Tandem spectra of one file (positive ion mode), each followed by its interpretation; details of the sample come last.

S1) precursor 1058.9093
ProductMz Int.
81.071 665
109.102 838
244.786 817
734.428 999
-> Ion formula probably C69H120NO6+. Some main peaks are unassigned, so the spectrum may be mixed. Elutes at 220 s. CE 30.

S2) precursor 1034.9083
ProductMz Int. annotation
81.071 667 C6H9+
83.087 418 C6H11+
95.086 999 C7H11+
109.102 561 C8H13+
135.117 534 C10H15+
137.843 364
161.831 398
182.079 389
538.403 526
-> C67H120NO6+; most likely C67H116O6 as [M+NH4]+. No structure assigned. Class: Glycerolipids. Estimated probability 0.82. Elutes at 221 s. CE 30.

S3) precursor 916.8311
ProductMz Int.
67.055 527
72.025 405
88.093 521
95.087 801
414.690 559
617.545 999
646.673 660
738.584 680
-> Ion formula probably C58H110NO6+. Elutes at 225 s. CE 30.

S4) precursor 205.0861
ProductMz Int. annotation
57.071 295 C4H9+
95.086 30
107.086 23
109.101 28
121.102 27
135.118 27
149.024 999 C8H5O3+ (loss of C4H8)
159.117 44
163.113 24
187.148 22
-> Tentatively Monobutyl phthalate, CCCCOC(=O)c1ccccc1C(=O)O or a related isomer (C12H14O4, [M+H-H2O]+). Class: Benzene and substituted derivatives. Estimated probability 0.65. Elutes at 226 s. CE 30.
Chance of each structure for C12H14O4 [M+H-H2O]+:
- Monobutyl phthalate, CCCCOC(=O)c1ccccc1C(=O)O (0.49)
- something else (0.51)

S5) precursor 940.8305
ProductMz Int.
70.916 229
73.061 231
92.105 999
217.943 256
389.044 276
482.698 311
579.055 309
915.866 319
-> Ion formula probably C58H111NNaO6+. This ion alone may not settle the call. Some main peaks are unassigned, so the spectrum may be mixed. Elutes at 226 s. CE 30.

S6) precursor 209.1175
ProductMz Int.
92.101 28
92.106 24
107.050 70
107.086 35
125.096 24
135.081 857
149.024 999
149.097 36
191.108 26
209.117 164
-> Ion formula C12H17O3+; adduct and structure open. May be an in-source fragment. Elutes at 231 s. CE 30.

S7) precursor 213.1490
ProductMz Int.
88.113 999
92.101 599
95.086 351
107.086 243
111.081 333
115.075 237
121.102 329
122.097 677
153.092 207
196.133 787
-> Ion formula probably C12H21O3+. This ion alone may not settle the call. Some main peaks are unassigned, so the spectrum may be mixed. The spectrum may be mixed. Elutes at 233 s. CE 30.

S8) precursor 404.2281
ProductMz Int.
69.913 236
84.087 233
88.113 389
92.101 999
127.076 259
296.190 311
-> Fragments with one fitting formula: 127.076 C7H11O2+, 88.113 C5H14N+. Formula: undetermined. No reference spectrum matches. The spectrum may be mixed. Elutes at 237 s. CE 30.

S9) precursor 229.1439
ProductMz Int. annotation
92.106 999
109.066 888 C7H9O+
123.081 614 C8H11O+
135.081 527 C9H11O+ (loss of C3H10O3)
169.086 916 C9H13O3+ (loss of C3H8O)
197.190 414
220.813 425
-> C12H21O4+; most likely C12H20O4 as [M+H]+. No structure assigned. Estimated probability 0.88. The spectrum may be mixed. Elutes at 243 s. CE 30.

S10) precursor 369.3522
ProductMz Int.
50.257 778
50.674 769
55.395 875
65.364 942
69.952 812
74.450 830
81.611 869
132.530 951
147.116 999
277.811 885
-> Ion formula probably C27H45+. This scan alone may not settle the call. Some main peaks are unassigned, so the spectrum may be mixed. The spectrum may be mixed. Elutes at 253 s. CE 30.

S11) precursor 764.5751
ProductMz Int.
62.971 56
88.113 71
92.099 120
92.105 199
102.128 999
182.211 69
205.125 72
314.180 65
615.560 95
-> Fragments with one fitting formula: 102.128 C6H16N+, 88.113 C5H14N+. Formula: undetermined. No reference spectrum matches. Elutes at 256 s. CE 30.

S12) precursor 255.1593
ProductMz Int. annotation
69.071 617 C5H9+
92.105 752
95.086 925 C7H11+
109.102 710 C8H13+
123.081 999 C8H11O+
177.091 773
195.139 991 C12H19O2+ (loss of C2H4O2)
197.240 664
-> Ion formula C14H23O4+; adduct and structure open. This scan alone may not settle the call. Estimated probability 0.92. The spectrum may be mixed. Elutes at 270 s. CE 30.
Chance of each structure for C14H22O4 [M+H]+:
- CCC1(C(C)C)OC(=O)C(=C(C)OC(C)=O)C1C (0.08)
- 10-acetyloxy-4,8-dimethyldeca-3,8-dienoic acid, CC(=O)OCC=C(C)CCCC(C)=CCC(=O)O (0.03)
- CC(=O)OC1(C)CCC(C2(C)CCC(=O)O2)C1C (in silico) (0.03)
- something else (0.86)

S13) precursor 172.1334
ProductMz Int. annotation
58.066 156 C3H8N+
84.082 231 C5H10N+ (loss of C4H8O2)
89.071 130
92.103 125
111.117 143 C8H15+ (loss of CH3NO2)
112.076 999 C6H10NO+ (loss of C3H8O)
112.084 146
130.086 206 C6H12NO2+ (loss of C3H6)
154.122 535
172.133 801 C9H18NO2+ precursor
-> Ion formula probably C9H18NO2+. This spectrum alone may not be enough to confirm it. Estimated probability 0.84. Elutes at 271 s. CE 30.

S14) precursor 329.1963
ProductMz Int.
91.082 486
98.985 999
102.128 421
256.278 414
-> Ion formula probably C17H29O6+. This ion alone may not settle the call. Some main peaks are unassigned, so the spectrum may be mixed. The spectrum may be mixed. Elutes at 271 s. CE 30.

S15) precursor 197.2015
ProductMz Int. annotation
71.086 182 C5H11+
95.086 101 C7H11+
98.097 82 C6H12N+ (loss of C6H13N)
100.113 216 C6H14N+ (loss of C6H11N)
109.102 174 C8H13+ (loss of C4H12N2)
121.101 81
123.081 190
137.096 214
139.075 113
197.201 999 C12H25N2+ precursor
-> Ion formula probably C12H25N2+. This spectrum alone may not be enough to confirm it. Estimated probability 0.66. The spectrum may be mixed. Elutes at 279 s. CE 30.

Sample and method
Sample origin: Homo sapiens
MS platform: Thermo Q Exactive Orbitrap
Extract: methanol
Material: melanoma cells
Strain: A375
Method: positive ion mode, C18 reversed phase
This injection: chromatography: Reversed phase; Phenomenex Kinetex C18 (30 x 2.1mm,1.7 um)
Study: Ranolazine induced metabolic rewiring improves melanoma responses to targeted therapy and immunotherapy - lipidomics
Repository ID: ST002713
